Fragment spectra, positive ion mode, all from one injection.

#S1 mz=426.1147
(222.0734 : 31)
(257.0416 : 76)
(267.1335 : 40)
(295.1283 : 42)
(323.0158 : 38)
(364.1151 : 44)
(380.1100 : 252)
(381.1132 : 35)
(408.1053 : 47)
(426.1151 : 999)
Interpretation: Neutral losses: H2O to 408.1053, CH2O2 to 380.1100. Likely formula C20H21NO8 ([M+Na]+, ion C20H21NNaO8+). This ion alone may not settle the call. (p = 0.85). Retention 241 s.

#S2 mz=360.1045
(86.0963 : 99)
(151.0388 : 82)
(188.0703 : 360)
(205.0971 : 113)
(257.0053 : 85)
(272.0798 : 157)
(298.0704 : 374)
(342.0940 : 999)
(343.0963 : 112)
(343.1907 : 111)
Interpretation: Neutral losses: H2O to 342.0940. Ion formula probably C16H19NNaO7+. This ion alone may not settle the call. (p = 0.50). Retention 245 s.

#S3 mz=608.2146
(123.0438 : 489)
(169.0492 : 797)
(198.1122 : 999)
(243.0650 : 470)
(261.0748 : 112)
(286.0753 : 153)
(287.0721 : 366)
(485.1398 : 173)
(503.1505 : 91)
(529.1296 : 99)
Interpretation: Low-mass fragments fit 169.0492 C8H9O4+, 123.0438 C7H7O2+. Formula: undetermined. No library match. Retention 246 s.

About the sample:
Organism or sample type: Alternaria
Mass spectrometer: Q Exactive
Study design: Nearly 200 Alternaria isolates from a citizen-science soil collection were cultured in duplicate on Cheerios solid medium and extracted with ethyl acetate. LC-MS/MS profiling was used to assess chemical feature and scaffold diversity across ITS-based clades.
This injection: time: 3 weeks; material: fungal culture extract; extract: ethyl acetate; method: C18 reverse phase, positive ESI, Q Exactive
Project: Chemical and Genetic Fungal Diversity
